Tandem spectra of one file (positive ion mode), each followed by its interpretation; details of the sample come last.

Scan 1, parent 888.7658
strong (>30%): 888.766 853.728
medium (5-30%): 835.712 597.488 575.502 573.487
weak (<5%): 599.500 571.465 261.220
Ion C55H102NO7+, likely [M+NH4]+ of C55H98O7; structure open. Class: Glycerolipids. Retention time: 9.0 min.
Peak formulas, by exact mass: 888.766 precursor | 853.728 C55H97O6+ (H2O + NH3 lost) | 835.712 C55H95O5+ (2 H2O + NH3 lost) | 575.502 C37H67O4+ | 573.487 C37H65O4+

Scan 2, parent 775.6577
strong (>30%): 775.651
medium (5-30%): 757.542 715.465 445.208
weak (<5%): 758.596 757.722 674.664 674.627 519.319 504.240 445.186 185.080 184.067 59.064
The ion is C47H87N2O6+. Another ion of the same compound would help confirm this. Retention time: 9.0 min.

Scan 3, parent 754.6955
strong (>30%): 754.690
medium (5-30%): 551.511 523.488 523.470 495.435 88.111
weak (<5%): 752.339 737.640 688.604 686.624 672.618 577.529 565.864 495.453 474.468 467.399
The ion is C46H92NO6+. Retention time: 9.1 min.

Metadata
Study design: Lipidomics of HuH-7_Lok liver cells with stable overexpression of NAFLD-associated genes (TM6SF2 wild type and E167K variant) or antisense knockdown, grown in delipidated serum medium and loaded with oleic acid. The design compares variant and wild-type overexpression with vector controls, and knockdown with scrambled controls.
Method: positive mode QTOF
Run type: pooled QC
Study: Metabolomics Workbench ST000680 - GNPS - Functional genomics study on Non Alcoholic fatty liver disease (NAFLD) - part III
Tags: Metabolomics Workbench, ST000680, MS analysis
